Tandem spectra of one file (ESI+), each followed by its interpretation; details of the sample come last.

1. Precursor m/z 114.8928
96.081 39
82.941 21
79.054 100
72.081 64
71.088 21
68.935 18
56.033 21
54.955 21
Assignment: Unassigned. Elutes at 4.6 min.

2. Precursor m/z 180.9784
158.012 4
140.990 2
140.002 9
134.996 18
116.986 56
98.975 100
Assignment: Reads as inorganic or metal-containing ion. Estimated probability 0.80. Elutes at 4.7 min.

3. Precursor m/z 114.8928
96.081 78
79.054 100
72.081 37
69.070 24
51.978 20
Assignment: No confident match or formula. Elutes at 4.7 min.

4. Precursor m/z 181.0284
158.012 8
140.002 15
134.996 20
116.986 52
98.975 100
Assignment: Reads as calcium adduct ion (CaC6H9N2O2+). Estimated probability 0.89. Elutes at 4.7 min.

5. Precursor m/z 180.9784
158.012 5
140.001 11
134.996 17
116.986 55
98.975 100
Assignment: Reads as inorganic or metal-containing ion. Estimated probability 0.80. Elutes at 4.7 min.

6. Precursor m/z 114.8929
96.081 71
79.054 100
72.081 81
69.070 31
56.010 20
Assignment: No annotation. Elutes at 4.8 min.

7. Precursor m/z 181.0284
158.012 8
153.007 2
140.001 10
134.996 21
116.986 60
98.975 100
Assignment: Reads as calcium adduct ion (CaC6H9N2O2+). Estimated probability 0.89. Elutes at 4.8 min.

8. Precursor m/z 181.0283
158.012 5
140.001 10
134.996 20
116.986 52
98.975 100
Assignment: Reads as calcium adduct ion (CaC6H9N2O2+). Estimated probability 0.89. Elutes at 4.9 min.

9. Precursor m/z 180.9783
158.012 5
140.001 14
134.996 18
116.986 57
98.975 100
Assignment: Reads as inorganic or metal-containing ion. Estimated probability 0.80. Elutes at 4.9 min.

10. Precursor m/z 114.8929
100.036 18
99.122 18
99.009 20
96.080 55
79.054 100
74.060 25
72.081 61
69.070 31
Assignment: Unassigned. Elutes at 4.9 min.

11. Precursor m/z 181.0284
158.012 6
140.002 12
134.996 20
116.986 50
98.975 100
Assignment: Reads as calcium adduct ion (CaC6H9N2O2+). Estimated probability 0.89. Elutes at 5.0 min.

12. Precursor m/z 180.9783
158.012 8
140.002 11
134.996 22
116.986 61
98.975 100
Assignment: Reads as inorganic or metal-containing ion. Estimated probability 0.80. Elutes at 5.0 min.

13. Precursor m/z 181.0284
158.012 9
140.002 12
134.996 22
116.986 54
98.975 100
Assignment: Reads as calcium adduct ion (CaC6H9N2O2+). Estimated probability 0.89. Elutes at 5.1 min.

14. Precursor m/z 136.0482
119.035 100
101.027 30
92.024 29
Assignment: Best ion formula, uncertain: C4H7N3NaO+. Elutes at 5.1 min.

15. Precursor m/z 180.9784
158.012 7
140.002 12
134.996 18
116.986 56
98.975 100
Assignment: Reads as inorganic or metal-containing ion. Estimated probability 0.80. Elutes at 5.1 min.

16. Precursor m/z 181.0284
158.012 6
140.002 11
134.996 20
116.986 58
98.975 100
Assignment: Reads as calcium adduct ion (CaC6H9N2O2+). Estimated probability 0.89. Elutes at 5.1 min.

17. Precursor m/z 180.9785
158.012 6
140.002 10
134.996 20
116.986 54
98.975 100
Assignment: Reads as inorganic or metal-containing ion. Estimated probability 0.80. Elutes at 5.2 min.

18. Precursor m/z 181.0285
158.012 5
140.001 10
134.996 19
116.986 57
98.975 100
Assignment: Reads as calcium adduct ion (CaC6H9N2O2+). Estimated probability 0.89. Elutes at 5.2 min.

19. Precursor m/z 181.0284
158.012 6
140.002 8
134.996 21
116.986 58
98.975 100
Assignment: Reads as calcium adduct ion (CaC6H9N2O2+). Estimated probability 0.89. Elutes at 5.3 min.

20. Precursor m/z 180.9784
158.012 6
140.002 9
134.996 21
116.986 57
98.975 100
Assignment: Reads as inorganic or metal-containing ion. Estimated probability 0.80. Elutes at 5.4 min.

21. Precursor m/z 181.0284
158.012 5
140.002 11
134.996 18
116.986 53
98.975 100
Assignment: Reads as calcium adduct ion (CaC6H9N2O2+). Estimated probability 0.89. Elutes at 5.4 min.

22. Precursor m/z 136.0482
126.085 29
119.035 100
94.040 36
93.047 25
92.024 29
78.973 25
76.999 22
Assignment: Small ions: 94.040 C4H4N3+, 92.024 C4H2N3+. Elutes at 5.4 min.

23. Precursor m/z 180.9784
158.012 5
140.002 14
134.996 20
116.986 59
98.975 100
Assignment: Reads as inorganic or metal-containing ion. Estimated probability 0.80. Elutes at 5.4 min.

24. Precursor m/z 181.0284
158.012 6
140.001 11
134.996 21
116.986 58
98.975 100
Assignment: Reads as calcium adduct ion (CaC6H9N2O2+). Estimated probability 0.89. Elutes at 5.5 min.

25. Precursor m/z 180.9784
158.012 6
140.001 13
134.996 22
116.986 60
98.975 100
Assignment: Reads as inorganic or metal-containing ion. Estimated probability 0.80. Elutes at 5.6 min.

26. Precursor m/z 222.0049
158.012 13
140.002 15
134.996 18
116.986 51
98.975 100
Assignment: Reads as calcium adduct ion (CaC6H9NO4Na+). Estimated probability 0.94. Elutes at 5.6 min.

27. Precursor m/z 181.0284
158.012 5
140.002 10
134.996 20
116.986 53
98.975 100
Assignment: Reads as calcium adduct ion (CaC6H9N2O2+). Estimated probability 0.89. Elutes at 5.6 min.

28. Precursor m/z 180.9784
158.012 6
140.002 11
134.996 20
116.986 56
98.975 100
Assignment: Reads as inorganic or metal-containing ion. Estimated probability 0.80. Elutes at 5.6 min.

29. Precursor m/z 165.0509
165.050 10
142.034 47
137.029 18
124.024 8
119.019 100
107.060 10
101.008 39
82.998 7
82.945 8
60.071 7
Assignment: Reads as magnesium adduct ion (MgC6H9N2O2+). Estimated probability 0.65. Elutes at 5.7 min.

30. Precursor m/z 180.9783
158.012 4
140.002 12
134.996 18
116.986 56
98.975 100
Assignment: Reads as inorganic or metal-containing ion. Estimated probability 0.80. Elutes at 5.7 min.

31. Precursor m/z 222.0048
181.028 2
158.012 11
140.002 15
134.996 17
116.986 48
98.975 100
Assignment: Reads as calcium adduct ion (CaC6H9NO4Na+). Estimated probability 0.94. Elutes at 5.7 min.

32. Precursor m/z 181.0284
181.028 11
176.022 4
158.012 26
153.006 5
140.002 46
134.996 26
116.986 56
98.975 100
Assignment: Reads as calcium adduct ion (CaC6H9N2O2+). Estimated probability 0.89. Elutes at 5.7 min.

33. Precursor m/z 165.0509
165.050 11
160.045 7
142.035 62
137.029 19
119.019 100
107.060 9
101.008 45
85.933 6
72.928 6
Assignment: Reads as magnesium adduct ion (MgC6H9N2O2+). Estimated probability 0.76. Elutes at 5.8 min.

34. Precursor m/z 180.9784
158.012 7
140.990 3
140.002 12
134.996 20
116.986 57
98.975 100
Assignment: Reads as inorganic or metal-containing ion. Estimated probability 0.80. Elutes at 5.8 min.

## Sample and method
Mass spectrometer: Thermo Fusion
Method: positive ion mode
Material: metabolite standards
Run type: standard
Study: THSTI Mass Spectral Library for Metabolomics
Tags: metabolomics, standards
MassIVE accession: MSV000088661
